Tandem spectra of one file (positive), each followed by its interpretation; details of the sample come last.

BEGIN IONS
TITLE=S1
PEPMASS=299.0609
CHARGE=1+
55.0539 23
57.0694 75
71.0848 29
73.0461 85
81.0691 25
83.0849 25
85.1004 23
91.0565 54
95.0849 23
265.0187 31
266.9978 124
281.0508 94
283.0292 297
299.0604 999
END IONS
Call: By mass alone: 95.0849 C7H11+, 85.1004 C6H13+, 83.0849 C6H11+, 81.0691 C6H9+, 71.0848 C5H11+, 57.0694 C4H9+, 55.0539 C4H7+. No formula scored well. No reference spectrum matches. Retention 102 s.

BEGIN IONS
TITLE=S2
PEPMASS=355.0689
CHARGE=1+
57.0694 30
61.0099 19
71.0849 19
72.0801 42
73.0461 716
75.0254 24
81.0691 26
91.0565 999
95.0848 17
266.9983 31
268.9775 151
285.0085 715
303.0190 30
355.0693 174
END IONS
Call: Likely siloxane background ion. (p = 0.95). Retention 102 s.

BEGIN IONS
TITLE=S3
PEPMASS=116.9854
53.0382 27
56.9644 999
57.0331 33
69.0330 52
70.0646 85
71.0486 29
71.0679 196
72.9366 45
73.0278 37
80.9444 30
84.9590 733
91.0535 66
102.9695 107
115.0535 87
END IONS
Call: Likely inorganic or metal-containing ion. (p = 0.80). Retention 102 s.

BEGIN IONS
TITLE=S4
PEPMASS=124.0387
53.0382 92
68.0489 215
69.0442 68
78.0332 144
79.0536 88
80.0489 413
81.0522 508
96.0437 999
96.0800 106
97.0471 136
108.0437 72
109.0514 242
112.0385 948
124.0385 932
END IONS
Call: Ion C6H6NO2+, likely [M+H]+ of C6H5NO2; structure open. (p = 0.81). Retention 104 s.
Fragment ions: 53.0382 C4H5+ loss of C2HNO2; 68.0489 C4H6N+ loss of C2O2; 78.0332 C5H4N+ loss of CH2O2; 80.0489 C5H6N+ loss of CO2; 96.0437 C5H6NO+ loss of CO; 124.0385 C6H6NO2+ (precursor)

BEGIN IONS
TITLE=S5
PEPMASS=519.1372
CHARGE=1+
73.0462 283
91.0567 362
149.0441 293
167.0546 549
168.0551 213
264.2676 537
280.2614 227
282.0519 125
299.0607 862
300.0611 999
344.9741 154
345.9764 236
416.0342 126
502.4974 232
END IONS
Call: Likely siloxane background ion. A better scan would help confirm this. (p = 0.93). Retention 104 s.

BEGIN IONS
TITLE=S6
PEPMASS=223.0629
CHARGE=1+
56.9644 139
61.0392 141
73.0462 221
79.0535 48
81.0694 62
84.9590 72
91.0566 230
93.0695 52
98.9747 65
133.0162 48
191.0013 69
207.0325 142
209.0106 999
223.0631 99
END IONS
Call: By mass alone: 93.0695 C7H9+, 81.0694 C6H9+. No formula scored well. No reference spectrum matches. Retention 106 s.

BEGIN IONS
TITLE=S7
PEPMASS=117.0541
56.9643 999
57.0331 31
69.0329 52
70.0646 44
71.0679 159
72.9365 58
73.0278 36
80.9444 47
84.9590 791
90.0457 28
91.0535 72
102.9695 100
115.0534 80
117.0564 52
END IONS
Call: Best ion formula, uncertain: C5H9O3+. This spectrum alone may not be enough to confirm it. Some main peaks are unassigned, so the spectrum may be mixed. Retention 107 s.

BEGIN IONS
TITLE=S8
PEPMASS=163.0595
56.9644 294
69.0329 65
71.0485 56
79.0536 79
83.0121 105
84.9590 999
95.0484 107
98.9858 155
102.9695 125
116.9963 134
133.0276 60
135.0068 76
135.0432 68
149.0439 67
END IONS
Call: Best ion formula, uncertain: C6H11O5+. Some main peaks are unassigned, so the spectrum may be mixed. Retention 108 s.

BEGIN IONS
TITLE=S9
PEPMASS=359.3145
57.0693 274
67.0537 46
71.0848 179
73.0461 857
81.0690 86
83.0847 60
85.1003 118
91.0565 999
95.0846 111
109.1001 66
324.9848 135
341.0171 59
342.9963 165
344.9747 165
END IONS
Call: Ion formula C21H43O4+; adduct and structure open. Some main peaks are unassigned, so the spectrum may be mixed. Retention 108 s.

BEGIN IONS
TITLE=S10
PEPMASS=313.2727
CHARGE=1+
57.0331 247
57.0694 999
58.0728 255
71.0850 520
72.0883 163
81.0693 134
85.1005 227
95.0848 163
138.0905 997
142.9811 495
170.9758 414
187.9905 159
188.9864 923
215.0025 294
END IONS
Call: Ion formula C19H37O3+; adduct and structure open. Some main peaks are unassigned, so the spectrum may be mixed. Retention 108 s.

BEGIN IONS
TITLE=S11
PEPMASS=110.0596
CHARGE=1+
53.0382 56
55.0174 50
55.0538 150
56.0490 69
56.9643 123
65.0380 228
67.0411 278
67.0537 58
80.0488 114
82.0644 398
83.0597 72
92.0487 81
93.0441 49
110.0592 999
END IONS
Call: Ion C6H8NO+, likely [M+H]+ of C6H7NO; structure open. (p = 0.75). Retention 108 s.
Fragment ions: 53.0382 C4H5+ loss of C2H3NO; 55.0174 C3H3O+ loss of C3H5N; 55.0538 C4H7+ loss of C2HNO; 56.0490 C3H6N+ loss of C3H2O; 65.0380 C5H5+ loss of CH3NO; 67.0537 C5H7+ loss of HNCO; 80.0488 C5H6N+ loss of CH2O; 82.0644 C5H8N+ loss of CO; 92.0487 C6H6N+ loss of H2O; 110.0592 C6H8NO+ (precursor)

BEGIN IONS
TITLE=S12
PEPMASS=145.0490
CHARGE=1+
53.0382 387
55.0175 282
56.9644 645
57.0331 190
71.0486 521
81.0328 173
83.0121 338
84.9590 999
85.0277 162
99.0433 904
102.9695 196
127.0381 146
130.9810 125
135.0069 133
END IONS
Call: Ion formula C6H9O4+; adduct and structure open. (p = 0.99). Retention 108 s.
Fragment ions: 53.0382 C4H5+ loss of C2H4O4; 55.0175 C3H3O+ loss of C3H6O3; 57.0331 C3H5O+ loss of C3H4O3; 71.0486 C4H7O+ loss of C2H2O3; 81.0328 C5H5O+ loss of CH2O2 + H2O; 83.0121 C4H3O2+ loss of C2H6O2; 85.0277 C4H5O2+ loss of C2H4O2; 99.0433 C5H7O2+ loss of CH2O2; 127.0381 C6H7O3+ loss of H2O

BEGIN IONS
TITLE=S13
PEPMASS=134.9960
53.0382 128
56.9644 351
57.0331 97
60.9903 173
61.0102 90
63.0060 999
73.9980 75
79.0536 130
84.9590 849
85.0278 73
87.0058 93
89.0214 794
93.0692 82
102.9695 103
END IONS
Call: Reads as calcium adduct ion (CaC2H7O4+). (p = 0.89). Retention 108 s.

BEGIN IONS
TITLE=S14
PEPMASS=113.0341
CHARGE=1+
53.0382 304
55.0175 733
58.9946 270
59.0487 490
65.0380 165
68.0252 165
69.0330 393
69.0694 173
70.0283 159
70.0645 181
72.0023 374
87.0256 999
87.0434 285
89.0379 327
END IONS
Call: Ion formula C4H5N2O2+; adduct and structure open. A better scan would help confirm this. Some main peaks are unassigned, so the spectrum may be mixed. Retention 109 s.

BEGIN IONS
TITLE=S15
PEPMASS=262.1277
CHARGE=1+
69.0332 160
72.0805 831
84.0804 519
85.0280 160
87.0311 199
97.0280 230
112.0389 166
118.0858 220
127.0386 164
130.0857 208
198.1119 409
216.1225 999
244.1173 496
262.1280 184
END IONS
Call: Ion formula C11H20NO6+; adduct and structure open. Likely class: Carboxylic acids and derivatives. (p = 1.00). Retention 109 s.
Fragment ions: 69.0332 C4H5O+ loss of C7H15NO5; 72.0805 C4H10N+ loss of C7H10O6; 84.0804 C5H10N+ loss of C6H10O6; 85.0280 C4H5O2+ loss of C7H15NO4; 97.0280 C5H5O2+ loss of C6H15NO4; 112.0389 C5H6NO2+ loss of C6H14O4; 118.0858 C5H12NO2+ loss of C6H8O4; 127.0386 C6H7O3+ loss of C5H13NO3; 130.0857 C6H12NO2+ loss of C5H8O4; 198.1119 C10H16NO3+ loss of CH2O2 + H2O; 262.1280 C11H20NO6+ (precursor)
Candidates for C11H21NO7 [M+H-H2O]+, with the chance of each: 16% N-(1-Deoxy-1-fructosyl)valine, CC(C)C(NCC1(O)OC(CO)C(O)C1O)C(=O)O; 10% CC(C)C(NCC(=O)C(O)C(O)C(O)CO)C(=O)O; 4% N-(1-deoxy-fructopyranos-1-yl)-valine betaine, CC(C)C(NCC1(O)OCC(O)C(O)C1O)C(=O)O; 70% other

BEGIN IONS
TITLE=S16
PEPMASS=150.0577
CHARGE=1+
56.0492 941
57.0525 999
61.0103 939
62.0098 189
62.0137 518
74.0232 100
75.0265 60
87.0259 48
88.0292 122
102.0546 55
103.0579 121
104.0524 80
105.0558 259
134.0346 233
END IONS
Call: Ion formula C5H12NO2S+; adduct and structure open. Retention 109 s.

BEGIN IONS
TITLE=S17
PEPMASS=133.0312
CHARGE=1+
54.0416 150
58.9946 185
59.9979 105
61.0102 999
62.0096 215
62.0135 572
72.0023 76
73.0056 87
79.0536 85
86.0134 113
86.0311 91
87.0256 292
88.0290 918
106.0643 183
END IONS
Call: Best ion formula, uncertain: C5H9O2S+. Some main peaks are unassigned, so the spectrum may be mixed. Retention 110 s.

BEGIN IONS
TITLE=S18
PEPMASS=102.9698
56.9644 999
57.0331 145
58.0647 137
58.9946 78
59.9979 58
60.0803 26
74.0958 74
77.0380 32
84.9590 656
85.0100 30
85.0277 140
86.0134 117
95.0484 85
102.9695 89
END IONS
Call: Reads as calcium adduct ion (CaCH3O3+). (p = 0.91). Retention 111 s.

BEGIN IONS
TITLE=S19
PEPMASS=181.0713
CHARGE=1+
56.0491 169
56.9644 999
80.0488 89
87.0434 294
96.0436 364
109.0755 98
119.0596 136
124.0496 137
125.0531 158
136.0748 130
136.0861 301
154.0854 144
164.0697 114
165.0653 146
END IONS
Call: Ion formula C7H9N4O2+; adduct and structure open. A better scan would help confirm this. Some main peaks are unassigned, so the spectrum may be mixed. Retention 112 s.

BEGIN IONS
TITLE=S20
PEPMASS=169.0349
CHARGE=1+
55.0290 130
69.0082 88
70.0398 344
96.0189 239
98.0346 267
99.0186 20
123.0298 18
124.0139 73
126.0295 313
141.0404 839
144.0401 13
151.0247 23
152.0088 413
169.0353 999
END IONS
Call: Likely Uric acid, O=c1[nH]c(=O)c2[nH]c(O)nc2[nH]1 (C5H4N4O3, [M+H]+). Likely class: Imidazopyrimidines. (p = 0.86). Retention 112 s.
Fragment ions: 55.0290 C2H3N2+ loss of C3H2N2O3; 69.0082 C2HN2O+ loss of C3H4N2O2; 96.0189 C3H2N3O+ loss of C2H3NO2; 98.0346 C3H4N3O+ loss of C2HNO2; 124.0139 C4H2N3O2+ loss of CH3NO; 126.0295 C4H4N3O2+ loss of HNCO; 141.0404 C4H5N4O2+ loss of CO; 169.0353 C5H5N4O3+ (precursor)
Candidates for C5H4N4O3 [M+H]+, with the chance of each: 86% Uric acid, O=c1[nH]c(=O)c2[nH]c(O)nc2[nH]1; 4% 2,4-dihydro-1H-pyrazolo[4,3-d]pyrimidine-3,5,7-trione, O=c1[nH]c(=O)c2[nH][nH]c(=O)c2[nH]1; 10% other

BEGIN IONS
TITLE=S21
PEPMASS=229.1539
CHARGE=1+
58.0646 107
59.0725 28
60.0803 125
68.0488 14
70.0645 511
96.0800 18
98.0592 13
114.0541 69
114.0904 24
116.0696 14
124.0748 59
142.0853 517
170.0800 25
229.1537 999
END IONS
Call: Likely Tmap, CC(C(=O)N1CCCC1C(=O)[O-])[N+](C)(C)C (C11H21N2O3, [M]+). Likely class: Carboxylic acids and derivatives. (p = 0.70). Retention 112 s.
Fragment ions: 58.0646 C3H8N+ loss of C8H13NO3; 60.0803 C3H10N+ protonated trimethylamine; 70.0645 C4H8N+ pyrrolinium (proline/pyrrolidine immonium); 114.0541 C5H8NO2+ loss of C6H13NO; 114.0904 C6H12NO+ loss of C5H9NO2; 124.0748 C7H10NO+ loss of C4H11NO2; 142.0853 C7H12NO2+ loss of C4H9NO; 170.0800 C8H12NO3+ loss of C3H9N; 229.1537 C11H21N2O3+ (precursor)
Candidates for C11H20N2O3 [M]+, with the chance of each: 70% Tmap, CC(C(=O)N1CCCC1C(=O)[O-])[N+](C)(C)C; 30% other

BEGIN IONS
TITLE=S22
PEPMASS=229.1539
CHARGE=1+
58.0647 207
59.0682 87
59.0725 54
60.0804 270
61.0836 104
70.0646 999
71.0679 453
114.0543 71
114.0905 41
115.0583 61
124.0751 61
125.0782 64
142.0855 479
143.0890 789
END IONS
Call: Likely Tmap, CC(C(=O)N1CCCC1C(=O)[O-])[N+](C)(C)C (C11H21N2O3, [M]+). (p = 0.77). Retention 112 s.
Fragment ions: 58.0647 C3H8N+ loss of C8H13NO3; 60.0804 C3H10N+ protonated trimethylamine; 70.0646 C4H8N+ pyrrolinium (proline/pyrrolidine immonium); 114.0543 C5H8NO2+ loss of C6H13NO; 114.0905 C6H12NO+ loss of C5H9NO2; 124.0751 C7H10NO+ loss of C4H11NO2; 142.0855 C7H12NO2+ loss of C4H9NO
Candidates for C11H20N2O3 [M]+, with the chance of each: 77% Tmap, CC(C(=O)N1CCCC1C(=O)[O-])[N+](C)(C)C; 23% other

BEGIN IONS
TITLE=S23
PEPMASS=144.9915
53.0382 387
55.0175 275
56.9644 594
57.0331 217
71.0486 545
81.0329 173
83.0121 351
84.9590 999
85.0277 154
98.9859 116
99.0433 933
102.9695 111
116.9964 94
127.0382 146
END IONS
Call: Losses from the precursor: CH2O2 to 98.9859. By mass alone: 83.0121 C4H3O2+. No formula scored well. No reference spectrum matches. Retention 114 s.

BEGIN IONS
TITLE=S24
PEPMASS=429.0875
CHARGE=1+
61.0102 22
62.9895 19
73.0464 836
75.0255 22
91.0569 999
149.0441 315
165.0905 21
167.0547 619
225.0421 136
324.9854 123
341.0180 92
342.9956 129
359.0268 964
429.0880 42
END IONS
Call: Likely siloxane background ion. (p = 0.95). Retention 114 s.

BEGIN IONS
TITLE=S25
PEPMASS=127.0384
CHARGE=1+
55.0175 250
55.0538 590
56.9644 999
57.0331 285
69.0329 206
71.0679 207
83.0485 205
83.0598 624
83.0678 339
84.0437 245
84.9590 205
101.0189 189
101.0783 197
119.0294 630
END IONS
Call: Losses from the precursor: CO2 to 83.0485. By mass alone: 83.0485 C5H7O+, 69.0329 C4H5O+, 57.0331 C3H5O+, 55.0538 C4H7+, 55.0175 C3H3O+. No formula scored well. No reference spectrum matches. Retention 114 s.

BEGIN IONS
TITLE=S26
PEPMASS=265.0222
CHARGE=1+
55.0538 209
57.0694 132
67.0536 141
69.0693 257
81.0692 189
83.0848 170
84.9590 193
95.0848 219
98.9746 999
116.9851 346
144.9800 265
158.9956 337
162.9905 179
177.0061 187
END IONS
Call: Reads as calcium adduct ion (CaC7H13O8+). A better scan would help confirm this. (p = 0.90). Retention 115 s.

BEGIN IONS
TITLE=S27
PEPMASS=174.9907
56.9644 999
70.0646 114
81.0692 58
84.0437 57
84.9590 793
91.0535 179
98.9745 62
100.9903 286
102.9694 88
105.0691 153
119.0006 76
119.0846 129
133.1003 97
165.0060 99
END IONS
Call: Reads as calcium adduct ion (CaC4H7O5+). A better scan would help confirm this. (p = 0.91). Retention 115 s.

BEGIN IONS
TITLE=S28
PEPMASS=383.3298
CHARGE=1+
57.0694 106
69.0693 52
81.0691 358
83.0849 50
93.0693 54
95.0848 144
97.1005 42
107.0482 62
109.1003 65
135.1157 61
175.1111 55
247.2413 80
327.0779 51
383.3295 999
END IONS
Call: [M+H]+ of C27H42O; a weak lead is 3,5-cholestadien-7-one, CC(C)CCCC(C)C1CCC2C3C(=O)C=C4C=CCCC4(C)C3CCC12C or something close to it. Likely class: Steroids and steroid derivatives. (p = 0.51). Retention 115 s.
Fragment ions: 57.0694 C4H9+; 69.0693 C5H9+; 81.0691 C6H9+; 83.0849 C6H11+; 93.0693 C7H9+; 95.0848 C7H11+; 97.1005 C7H13+; 107.0482 C7H7O+; 109.1003 C8H13+; 135.1157 C10H15+; 175.1111 C12H15O+; 383.3295 C27H43O+ (precursor)
Candidates for C27H42O [M+H]+, with the chance of each: 41% 3,5-cholestadien-7-one, CC(C)CCCC(C)C1CCC2C3C(=O)C=C4C=CCCC4(C)C3CCC12C; 20% CC(C)CCCC(C)C1CCC2C3=CC=C4CC(=O)CCC4(C)C3CCC21C; 6% CC(C)CCCC(C)C1CCC2C3=CC(=O)C4CC=CCC4(C)C3CCC21C; 33% other

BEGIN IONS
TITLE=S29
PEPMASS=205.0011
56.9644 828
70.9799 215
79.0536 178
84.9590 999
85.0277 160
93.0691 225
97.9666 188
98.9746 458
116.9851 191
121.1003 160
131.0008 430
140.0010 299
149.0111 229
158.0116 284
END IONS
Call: Reads as calcium adduct ion (CaC5H9O6+). (p = 0.69). Retention 116 s.

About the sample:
Sample origin: Homo sapiens
Instrument: Orbitrap Fusion Lumos
Preparation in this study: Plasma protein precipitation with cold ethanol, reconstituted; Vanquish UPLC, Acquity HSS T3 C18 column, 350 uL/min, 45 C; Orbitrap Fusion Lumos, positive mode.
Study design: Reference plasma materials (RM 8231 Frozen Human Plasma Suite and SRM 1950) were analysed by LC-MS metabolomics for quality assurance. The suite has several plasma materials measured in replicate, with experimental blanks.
Group: suite 2 material C
Extract: cold ethanol protein precipitation
Method: C18 HSS T3, positive mode
Material: plasma (NIST RM 8231 suite)
Title: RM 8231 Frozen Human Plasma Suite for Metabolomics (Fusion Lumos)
